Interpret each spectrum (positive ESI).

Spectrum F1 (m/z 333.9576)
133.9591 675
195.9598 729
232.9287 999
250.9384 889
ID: Reads as inorganic or metal-containing ion.

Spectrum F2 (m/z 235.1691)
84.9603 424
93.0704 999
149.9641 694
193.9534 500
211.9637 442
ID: The ion is C15H23O2+. Some main peaks are unassigned, so the spectrum may be mixed.

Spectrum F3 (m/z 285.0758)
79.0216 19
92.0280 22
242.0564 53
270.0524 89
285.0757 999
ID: Likely formula C16H12O5 ([M+H]+, ion C16H13O5+).
Assigned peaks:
  m/z 242.0564 C14H10O4+•
  m/z 270.0524 C15H10O5+•
  m/z 285.0757 C16H13O5+ (precursor)
Possible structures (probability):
  Oroxylin A, COc1c(O)cc2oc(-c3ccccc3)cc(=O)c2c1O as [M+H]+, p=36%
  Acacetin, COc1ccc(-c2cc(=O)c3c(O)cc(O)cc3o2)cc1 as [M+H]+, p=5%
  2-(3-hydroxy-4-methoxyphenyl)chromenylium-5,7-diol, COc1ccc(-c2ccc3c(O)cc(O)cc3[o+]2)cc1O as [M]+, p=5%
  none of these, p=54%

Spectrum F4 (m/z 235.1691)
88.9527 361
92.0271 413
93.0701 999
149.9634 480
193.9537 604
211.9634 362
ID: Best ion formula, uncertain: C15H23O2+. Some main peaks are unassigned, so the spectrum may be mixed.

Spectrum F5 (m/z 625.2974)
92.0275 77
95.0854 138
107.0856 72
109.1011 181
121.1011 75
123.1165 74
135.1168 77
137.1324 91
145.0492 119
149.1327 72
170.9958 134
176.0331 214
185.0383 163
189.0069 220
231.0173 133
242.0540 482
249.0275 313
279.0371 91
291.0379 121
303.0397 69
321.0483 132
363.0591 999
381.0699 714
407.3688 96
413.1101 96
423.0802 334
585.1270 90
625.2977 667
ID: Small ions: 149.1327 C11H17+, 137.1324 C10H17+, 135.1168 C10H15+, 123.1165 C9H15+, 121.1011 C9H13+, 109.1011 C8H13+, 107.0856 C8H11+, 95.0854 C7H11+.

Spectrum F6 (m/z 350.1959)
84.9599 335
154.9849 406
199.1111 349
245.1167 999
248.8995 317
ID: Best ion formula, uncertain: C19H28NO5+.
Assigned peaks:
  m/z 199.1111 C14H15O+
  m/z 245.1167 C15H17O3+

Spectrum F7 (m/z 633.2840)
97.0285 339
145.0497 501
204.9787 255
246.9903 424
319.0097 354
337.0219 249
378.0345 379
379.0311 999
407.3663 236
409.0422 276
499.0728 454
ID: Small ions: 145.0497 C6H9O4+, 97.0285 C5H5O2+.

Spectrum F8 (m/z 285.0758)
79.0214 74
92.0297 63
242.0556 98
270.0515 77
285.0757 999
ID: The ion is C16H13O5+.

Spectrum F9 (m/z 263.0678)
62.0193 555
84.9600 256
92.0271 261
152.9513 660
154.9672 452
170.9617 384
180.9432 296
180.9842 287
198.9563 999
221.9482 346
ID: Best ion formula, uncertain: C15H12NaO3+. Another ion of the same compound would help confirm this. Some main peaks are unassigned, so the spectrum may be mixed.

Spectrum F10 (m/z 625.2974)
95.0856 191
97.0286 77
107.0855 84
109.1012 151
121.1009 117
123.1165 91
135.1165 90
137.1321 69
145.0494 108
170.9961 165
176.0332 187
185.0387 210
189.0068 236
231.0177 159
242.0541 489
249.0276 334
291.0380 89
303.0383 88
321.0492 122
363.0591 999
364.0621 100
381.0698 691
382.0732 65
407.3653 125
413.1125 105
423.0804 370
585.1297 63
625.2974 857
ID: Small ions: 145.0494 C6H9O4+, 137.1321 C10H17+, 135.1165 C10H15+, 123.1165 C9H15+, 121.1009 C9H13+, 109.1012 C8H13+, 107.0855 C8H11+, 97.0286 C5H5O2+, 95.0856 C7H11+.

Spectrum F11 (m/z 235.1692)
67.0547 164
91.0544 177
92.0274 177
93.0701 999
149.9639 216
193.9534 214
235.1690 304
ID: Best ion formula, uncertain: C15H23O2+.
Assigned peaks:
  m/z 67.0547 C5H7+
  m/z 91.0544 C7H7+
  m/z 93.0701 C7H9+
  m/z 235.1690 C15H23O2+ (precursor)

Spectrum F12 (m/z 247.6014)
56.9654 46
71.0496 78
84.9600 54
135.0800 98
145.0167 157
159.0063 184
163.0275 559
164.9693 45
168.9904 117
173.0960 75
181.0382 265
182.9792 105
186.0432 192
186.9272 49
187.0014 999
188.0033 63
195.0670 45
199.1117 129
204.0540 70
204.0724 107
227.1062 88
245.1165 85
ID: No annotation.

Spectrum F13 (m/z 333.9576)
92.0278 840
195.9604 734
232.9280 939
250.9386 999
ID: Reads as inorganic or metal-containing ion.

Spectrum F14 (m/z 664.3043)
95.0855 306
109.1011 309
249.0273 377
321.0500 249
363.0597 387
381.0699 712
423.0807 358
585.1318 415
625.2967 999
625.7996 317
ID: Small ions: 109.1011 C8H13+, 95.0855 C7H11+.

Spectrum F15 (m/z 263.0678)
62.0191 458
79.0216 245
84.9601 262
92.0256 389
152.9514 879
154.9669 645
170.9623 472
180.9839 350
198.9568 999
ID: Best ion formula, uncertain: C15H12NaO3+. Another ion of the same compound would help confirm this. Some main peaks are unassigned, so the spectrum may be mixed.

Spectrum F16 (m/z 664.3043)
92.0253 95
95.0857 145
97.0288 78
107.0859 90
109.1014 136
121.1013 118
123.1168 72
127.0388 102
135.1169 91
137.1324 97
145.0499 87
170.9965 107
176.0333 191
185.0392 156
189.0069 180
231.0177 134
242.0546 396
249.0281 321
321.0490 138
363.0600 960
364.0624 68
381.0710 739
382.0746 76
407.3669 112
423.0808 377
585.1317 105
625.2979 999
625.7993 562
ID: Small ions: 145.0499 C6H9O4+, 137.1324 C10H17+, 135.1169 C10H15+, 127.0388 C6H7O3+, 123.1168 C9H15+, 121.1013 C9H13+, 109.1014 C8H13+, 107.0859 C8H11+, 97.0288 C5H5O2+, 95.0857 C7H11+.

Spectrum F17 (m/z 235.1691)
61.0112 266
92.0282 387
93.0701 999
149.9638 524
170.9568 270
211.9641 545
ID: Best ion formula, uncertain: C15H23O2+. Some main peaks are unassigned, so the spectrum may be mixed.

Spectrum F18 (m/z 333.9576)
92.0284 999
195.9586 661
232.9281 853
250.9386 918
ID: Reads as inorganic or metal-containing ion.

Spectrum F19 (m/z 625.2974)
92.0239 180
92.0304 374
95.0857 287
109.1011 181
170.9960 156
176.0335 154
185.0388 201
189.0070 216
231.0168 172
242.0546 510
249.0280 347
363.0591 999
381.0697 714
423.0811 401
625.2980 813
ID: Small ions: 109.1011 C8H13+, 95.0857 C7H11+, 92.0239 C4H2N3+.
